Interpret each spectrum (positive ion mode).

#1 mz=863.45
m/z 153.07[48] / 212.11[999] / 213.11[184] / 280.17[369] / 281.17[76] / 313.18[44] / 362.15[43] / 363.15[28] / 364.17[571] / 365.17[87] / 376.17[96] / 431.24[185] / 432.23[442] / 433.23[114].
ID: Best ion formula, uncertain: C43H68NaO16+. Another ion of the same compound would help confirm this. (p = 0.53). RT = 3.4 min

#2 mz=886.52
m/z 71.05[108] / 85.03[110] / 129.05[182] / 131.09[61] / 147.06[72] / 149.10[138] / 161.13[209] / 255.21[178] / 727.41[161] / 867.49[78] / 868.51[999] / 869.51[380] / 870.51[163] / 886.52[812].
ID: Best ion formula, uncertain: C45H76NO16+. (p = 0.57). RT = 2.5 min.
Candidates for C45H75NO16 [M+H]+, with the chance of each: CC1CCC2(NC1)OC1CC3C4CCC5CC(OC6OC(CO)C(O)C(OC7OC(CO)C(O)C(O)C7O)C6OC6OC(C)C(O)C(O)C6O)CCC5(C)C4CCC3(C)C1C2C 13%; other 87%

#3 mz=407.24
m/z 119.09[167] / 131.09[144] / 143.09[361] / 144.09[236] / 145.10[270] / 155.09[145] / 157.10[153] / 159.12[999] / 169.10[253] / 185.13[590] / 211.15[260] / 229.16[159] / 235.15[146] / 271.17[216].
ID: Likely formula C23H34O6 ([M+H]+, ion C23H35O6+). (p = 0.83). RT = 3.3 min.
Candidates, with the chance of each: CC(O)C(C)C(=O)OC1CCC=C2C=CC(C)C(CCC(O)CC(O)CC(=O)O)C21 as [M+H-H2O]+ 15%; CC(CCO)C(=O)OC1CCC=C2C=CC(C)C(CCC3CC(O)CC(=O)O3)C21 as [M+H]+ 10%; CC(CCO)C(=O)OC1CCC=C2C=CC(C)C(CCC(O)CC(O)CC(=O)O)C21 as [M+H-H2O]+ (in silico) 3%; other 72%

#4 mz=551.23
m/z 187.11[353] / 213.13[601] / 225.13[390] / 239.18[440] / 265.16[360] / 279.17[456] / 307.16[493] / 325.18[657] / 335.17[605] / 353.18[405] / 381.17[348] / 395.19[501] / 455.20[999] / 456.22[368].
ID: Best ion formula, uncertain: C29H36NaO9+. Another ion of the same compound would help confirm this. (p = 0.59). RT = 3.2 min

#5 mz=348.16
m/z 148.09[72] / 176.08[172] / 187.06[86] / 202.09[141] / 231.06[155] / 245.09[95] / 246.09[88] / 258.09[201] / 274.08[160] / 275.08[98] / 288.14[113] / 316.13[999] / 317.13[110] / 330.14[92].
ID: Best ion formula, uncertain: C17H22N3O5+. (p = 0.57). RT = 2.9 min

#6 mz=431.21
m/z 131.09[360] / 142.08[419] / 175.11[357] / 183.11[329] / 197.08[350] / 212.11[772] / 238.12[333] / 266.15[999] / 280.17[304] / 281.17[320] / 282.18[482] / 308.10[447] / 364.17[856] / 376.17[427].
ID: Best ion formula, uncertain: C24H31O7+. (p = 0.57). RT = 2.9 min

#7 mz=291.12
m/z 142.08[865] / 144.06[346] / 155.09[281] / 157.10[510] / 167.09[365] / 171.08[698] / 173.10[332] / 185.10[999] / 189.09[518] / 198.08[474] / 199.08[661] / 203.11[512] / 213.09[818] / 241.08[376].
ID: Likely formula C16H18O5 ([M+H]+, ion C16H19O5+). RT = 2.9 min

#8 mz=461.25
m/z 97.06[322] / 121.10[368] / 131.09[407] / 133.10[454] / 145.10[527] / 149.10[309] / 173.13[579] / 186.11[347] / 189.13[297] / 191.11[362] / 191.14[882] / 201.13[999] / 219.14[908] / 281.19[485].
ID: Best ion formula, uncertain: C26H37O7+. (p = 0.57). RT = 3.8 min

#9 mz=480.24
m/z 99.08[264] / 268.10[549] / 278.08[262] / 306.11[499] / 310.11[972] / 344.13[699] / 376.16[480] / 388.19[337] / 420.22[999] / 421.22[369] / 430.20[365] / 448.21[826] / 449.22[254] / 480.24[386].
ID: Likely COc1ccc(C2(O)c3c(ccc(C=CC4(C)CCC(C)(C)C(OC)O4)c3O)NC(=O)C2OC)cc1 or a close isomer (C28H35NO7, [M+H-H2O]+). Likely class: Quinolines and derivatives. (p = 0.72). RT = 3.8 min.
Candidates for C28H35NO7 [M+H-H2O]+, with the chance of each: COc1ccc(C2(O)c3c(ccc(C=CC4(C)CCC(C)(C)C(OC)O4)c3O)NC(=O)C2OC)cc1 17%; other 83%

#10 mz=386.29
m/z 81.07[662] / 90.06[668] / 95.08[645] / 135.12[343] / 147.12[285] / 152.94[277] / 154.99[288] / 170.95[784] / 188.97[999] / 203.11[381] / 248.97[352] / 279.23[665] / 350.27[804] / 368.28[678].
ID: Best ion formula, uncertain: C21H40NO5+. RT = 3.2 min

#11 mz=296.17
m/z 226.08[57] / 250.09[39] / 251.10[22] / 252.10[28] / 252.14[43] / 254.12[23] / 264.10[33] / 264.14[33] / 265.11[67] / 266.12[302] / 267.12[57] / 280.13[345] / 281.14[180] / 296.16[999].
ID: Likely formula C19H21NO2 ([M+H]+, ion C19H22NO2+). (p = 0.76). RT = 3.2 min

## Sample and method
Mass spectrometer: Maxis II HD Bruker q-TOF
Sample metadata: run type: standard
Project: NIH NPAC ACONN Natural Products 2179 Standards analyzed by untargeted LC-MS/MS in positive ion mode part 2
Keywords: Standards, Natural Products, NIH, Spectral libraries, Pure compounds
